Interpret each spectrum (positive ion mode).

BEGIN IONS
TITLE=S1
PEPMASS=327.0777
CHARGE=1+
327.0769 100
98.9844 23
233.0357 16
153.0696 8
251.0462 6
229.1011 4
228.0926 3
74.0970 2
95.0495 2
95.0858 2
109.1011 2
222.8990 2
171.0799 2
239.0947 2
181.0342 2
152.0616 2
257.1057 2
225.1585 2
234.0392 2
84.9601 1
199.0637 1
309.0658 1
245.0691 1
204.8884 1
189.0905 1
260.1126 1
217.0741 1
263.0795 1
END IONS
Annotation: Low-mass fragments fit 171.0799 C12H11O+, 109.1011 C8H13+, 95.0858 C7H11+, 95.0495 C6H7O+. Eluted at 36.7 min.

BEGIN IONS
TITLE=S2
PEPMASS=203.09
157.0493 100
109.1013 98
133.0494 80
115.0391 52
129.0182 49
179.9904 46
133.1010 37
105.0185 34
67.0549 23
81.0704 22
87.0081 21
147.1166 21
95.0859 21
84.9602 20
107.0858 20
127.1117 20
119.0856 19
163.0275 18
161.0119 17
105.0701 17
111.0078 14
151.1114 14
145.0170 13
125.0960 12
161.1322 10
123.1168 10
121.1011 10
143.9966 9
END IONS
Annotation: Low-mass fragments fit 157.0493 C7H9O4+, 133.1010 C10H13+, 133.0494 C5H9O4+, 129.0182 C5H5O4+, 127.1117 C8H15O+, 125.0960 C8H13O+, 119.0856 C9H11+, 115.0391 C5H7O3+, 105.0701 C8H9+, 105.0185 C3H5O4+. Eluted at 36.7 min.

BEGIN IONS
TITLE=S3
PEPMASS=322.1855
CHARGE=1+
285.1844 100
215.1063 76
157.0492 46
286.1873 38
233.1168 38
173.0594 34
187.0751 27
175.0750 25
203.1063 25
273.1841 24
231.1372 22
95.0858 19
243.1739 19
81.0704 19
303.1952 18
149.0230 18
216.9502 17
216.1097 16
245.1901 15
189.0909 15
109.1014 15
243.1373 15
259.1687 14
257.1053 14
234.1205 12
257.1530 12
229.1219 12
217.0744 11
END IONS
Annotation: Low-mass fragments fit 109.1014 C8H13+, 95.0858 C7H11+. Eluted at 36.7 min.

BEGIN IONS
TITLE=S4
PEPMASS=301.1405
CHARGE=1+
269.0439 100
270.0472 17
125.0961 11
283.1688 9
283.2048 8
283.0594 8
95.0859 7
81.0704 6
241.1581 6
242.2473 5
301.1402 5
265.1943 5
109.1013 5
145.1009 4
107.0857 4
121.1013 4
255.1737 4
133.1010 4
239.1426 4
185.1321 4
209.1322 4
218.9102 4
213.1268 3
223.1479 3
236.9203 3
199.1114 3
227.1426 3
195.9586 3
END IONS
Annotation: Low-mass fragments fit 125.0961 C8H13O+, 95.0859 C7H11+. Eluted at 36.7 min.

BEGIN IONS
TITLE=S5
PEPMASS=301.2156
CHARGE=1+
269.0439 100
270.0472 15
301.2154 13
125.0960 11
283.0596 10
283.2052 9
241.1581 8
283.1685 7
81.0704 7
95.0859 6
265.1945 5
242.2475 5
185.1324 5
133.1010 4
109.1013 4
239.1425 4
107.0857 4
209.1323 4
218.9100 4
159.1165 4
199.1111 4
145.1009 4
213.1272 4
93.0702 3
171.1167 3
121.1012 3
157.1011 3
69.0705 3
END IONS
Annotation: Low-mass fragments fit 125.0960 C8H13O+, 95.0859 C7H11+. Eluted at 36.7 min.

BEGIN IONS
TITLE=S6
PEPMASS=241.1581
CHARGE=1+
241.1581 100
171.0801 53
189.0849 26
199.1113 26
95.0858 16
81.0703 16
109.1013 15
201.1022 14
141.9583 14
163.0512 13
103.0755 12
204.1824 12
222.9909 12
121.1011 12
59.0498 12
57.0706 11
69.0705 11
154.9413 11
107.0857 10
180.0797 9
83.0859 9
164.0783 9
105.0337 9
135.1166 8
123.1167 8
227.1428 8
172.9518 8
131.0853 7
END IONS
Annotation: Low-mass fragments fit 135.1166 C10H15+, 131.0853 C10H11+, 123.1167 C9H15+, 109.1013 C8H13+, 107.0857 C8H11+, 95.0858 C7H11+. Eluted at 36.7 min.

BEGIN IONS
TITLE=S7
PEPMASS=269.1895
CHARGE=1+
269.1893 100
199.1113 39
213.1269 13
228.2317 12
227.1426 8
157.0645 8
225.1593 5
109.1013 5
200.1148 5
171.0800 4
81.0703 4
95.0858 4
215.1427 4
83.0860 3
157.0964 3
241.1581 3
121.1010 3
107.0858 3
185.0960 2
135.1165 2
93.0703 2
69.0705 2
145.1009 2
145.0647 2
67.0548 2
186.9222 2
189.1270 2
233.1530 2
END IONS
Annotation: Low-mass fragments fit 145.1009 C11H13+, 135.1165 C10H15+, 109.1013 C8H13+, 107.0858 C8H11+, 95.0858 C7H11+. Eluted at 36.8 min.

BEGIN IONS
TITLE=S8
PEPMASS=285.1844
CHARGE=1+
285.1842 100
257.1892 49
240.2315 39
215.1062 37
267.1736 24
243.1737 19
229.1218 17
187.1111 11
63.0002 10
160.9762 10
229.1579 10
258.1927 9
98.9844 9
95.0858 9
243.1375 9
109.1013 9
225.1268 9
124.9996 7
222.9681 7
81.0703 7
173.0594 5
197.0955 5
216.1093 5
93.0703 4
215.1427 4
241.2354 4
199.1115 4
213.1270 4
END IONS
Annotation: Low-mass fragments fit 109.1013 C8H13+, 95.0858 C7H11+. Eluted at 36.8 min.

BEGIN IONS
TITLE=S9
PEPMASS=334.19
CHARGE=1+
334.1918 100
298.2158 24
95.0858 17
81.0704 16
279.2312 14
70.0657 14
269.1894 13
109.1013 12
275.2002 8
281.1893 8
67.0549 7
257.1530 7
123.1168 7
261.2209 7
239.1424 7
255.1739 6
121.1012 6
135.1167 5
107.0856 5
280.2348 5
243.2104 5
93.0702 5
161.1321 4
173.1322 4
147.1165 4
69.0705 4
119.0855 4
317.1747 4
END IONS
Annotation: Low-mass fragments fit 173.1322 C13H17+, 161.1321 C12H17+, 147.1165 C11H15+, 135.1167 C10H15+, 123.1168 C9H15+, 119.0855 C9H11+, 109.1013 C8H13+, 107.0856 C8H11+, 95.0858 C7H11+, 93.0702 C7H9+. Eluted at 36.8 min.

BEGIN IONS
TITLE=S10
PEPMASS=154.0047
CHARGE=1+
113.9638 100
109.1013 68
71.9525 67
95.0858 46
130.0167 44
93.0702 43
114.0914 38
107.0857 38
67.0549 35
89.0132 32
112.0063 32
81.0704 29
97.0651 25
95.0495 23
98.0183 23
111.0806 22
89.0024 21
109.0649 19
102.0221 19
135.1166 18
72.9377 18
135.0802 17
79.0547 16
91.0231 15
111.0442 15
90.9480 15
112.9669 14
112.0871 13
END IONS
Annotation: Not annotated. Eluted at 36.8 min.

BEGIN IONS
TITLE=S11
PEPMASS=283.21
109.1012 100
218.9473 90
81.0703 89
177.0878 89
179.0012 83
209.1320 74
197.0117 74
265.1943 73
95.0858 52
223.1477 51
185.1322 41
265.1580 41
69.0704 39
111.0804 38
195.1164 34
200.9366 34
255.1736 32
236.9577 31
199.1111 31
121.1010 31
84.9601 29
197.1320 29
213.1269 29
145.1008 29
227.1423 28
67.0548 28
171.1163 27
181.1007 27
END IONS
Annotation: Low-mass fragments fit 111.0804 C7H11O+, 109.1012 C8H13+, 95.0858 C7H11+. Eluted at 36.8 min.

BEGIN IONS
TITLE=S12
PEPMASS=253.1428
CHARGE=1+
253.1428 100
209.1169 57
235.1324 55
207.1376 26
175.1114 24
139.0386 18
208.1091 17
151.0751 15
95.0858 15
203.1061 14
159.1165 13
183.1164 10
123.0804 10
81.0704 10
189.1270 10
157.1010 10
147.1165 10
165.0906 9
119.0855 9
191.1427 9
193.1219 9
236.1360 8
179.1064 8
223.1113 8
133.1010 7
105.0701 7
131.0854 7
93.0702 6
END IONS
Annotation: Low-mass fragments fit 159.1165 C12H15+, 151.0751 C9H11O2+, 147.1165 C11H15+, 139.0386 C7H7O3+, 133.1010 C10H13+, 131.0854 C10H11+, 123.0804 C8H11O+, 119.0855 C9H11+, 105.0701 C8H9+, 95.0858 C7H11+, 93.0702 C7H9+. Eluted at 36.9 min.

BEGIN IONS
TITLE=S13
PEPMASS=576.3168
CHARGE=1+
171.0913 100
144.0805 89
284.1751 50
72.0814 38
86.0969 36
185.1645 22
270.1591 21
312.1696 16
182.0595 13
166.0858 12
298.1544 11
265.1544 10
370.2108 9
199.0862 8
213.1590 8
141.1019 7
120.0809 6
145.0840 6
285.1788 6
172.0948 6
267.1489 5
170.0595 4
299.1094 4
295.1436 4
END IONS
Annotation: Low-mass fragments fit 171.0913 C11H11N2+, 144.0805 C10H10N+, 141.1019 C7H13N2O+, 120.0809 C8H10N+. Eluted at 36.9 min.

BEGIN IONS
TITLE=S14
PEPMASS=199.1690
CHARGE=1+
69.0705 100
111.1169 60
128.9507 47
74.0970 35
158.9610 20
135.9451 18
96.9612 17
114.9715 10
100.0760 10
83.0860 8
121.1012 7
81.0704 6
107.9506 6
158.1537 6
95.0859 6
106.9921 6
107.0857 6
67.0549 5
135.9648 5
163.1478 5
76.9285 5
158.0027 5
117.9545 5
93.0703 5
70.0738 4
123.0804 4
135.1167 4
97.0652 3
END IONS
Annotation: Low-mass fragments fit 158.1537 C9H20NO+, 111.1169 C8H15+, 95.0859 C7H11+. Eluted at 36.9 min.

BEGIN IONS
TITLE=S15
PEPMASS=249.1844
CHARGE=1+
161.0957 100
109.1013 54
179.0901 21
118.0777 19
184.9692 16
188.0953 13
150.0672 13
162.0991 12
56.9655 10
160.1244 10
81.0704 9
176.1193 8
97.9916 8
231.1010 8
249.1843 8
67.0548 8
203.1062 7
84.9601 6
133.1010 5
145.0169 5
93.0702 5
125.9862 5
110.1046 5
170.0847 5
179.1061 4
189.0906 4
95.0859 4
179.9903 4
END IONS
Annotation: Low-mass fragments fit 133.1010 C10H13+, 109.1013 C8H13+. Eluted at 36.9 min.

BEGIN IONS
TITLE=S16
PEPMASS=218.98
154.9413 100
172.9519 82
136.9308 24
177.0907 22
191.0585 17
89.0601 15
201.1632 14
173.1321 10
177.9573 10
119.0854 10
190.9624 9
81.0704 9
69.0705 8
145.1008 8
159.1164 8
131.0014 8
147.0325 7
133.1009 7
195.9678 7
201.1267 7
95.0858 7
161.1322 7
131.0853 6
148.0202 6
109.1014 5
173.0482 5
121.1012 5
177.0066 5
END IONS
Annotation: No annotation. Eluted at 36.9 min.

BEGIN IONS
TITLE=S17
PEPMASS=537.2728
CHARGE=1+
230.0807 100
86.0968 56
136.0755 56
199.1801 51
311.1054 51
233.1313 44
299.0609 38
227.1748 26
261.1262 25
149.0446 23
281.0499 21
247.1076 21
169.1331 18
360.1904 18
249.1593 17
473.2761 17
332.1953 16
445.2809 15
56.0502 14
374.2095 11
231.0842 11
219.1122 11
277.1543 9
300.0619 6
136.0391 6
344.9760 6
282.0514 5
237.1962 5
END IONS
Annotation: Low-mass fragments fit 169.1331 C9H17N2O+, 149.0446 C5H9O5+, 136.0755 C8H10NO+. Eluted at 36.9 min.

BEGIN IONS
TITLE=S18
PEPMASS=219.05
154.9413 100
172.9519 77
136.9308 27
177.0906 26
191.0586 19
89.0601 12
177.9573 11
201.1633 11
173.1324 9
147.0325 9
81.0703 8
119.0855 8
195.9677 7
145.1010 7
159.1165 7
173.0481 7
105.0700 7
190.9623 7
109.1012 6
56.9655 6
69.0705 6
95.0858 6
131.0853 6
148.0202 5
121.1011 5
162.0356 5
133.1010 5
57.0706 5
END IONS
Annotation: Low-mass fragments fit 89.0601 C4H9O2+. Eluted at 36.9 min.

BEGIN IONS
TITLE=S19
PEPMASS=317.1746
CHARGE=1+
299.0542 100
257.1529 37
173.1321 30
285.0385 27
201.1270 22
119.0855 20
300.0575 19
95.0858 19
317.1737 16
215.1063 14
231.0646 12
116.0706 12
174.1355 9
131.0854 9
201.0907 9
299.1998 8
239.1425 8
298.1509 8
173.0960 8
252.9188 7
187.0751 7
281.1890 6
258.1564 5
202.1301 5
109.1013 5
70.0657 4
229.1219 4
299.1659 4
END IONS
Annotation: Low-mass fragments fit 173.1321 C13H17+, 131.0854 C10H11+, 119.0855 C9H11+, 116.0706 C5H10NO2+, 95.0858 C7H11+. Eluted at 36.9 min.

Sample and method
Organism: Aspergillus wentii
Mass spectrometer: Q Exactive
Study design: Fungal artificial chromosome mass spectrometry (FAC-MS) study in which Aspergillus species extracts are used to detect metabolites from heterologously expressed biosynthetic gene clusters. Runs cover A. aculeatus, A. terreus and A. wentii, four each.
Dataset: FAC-MS A terreus
MassIVE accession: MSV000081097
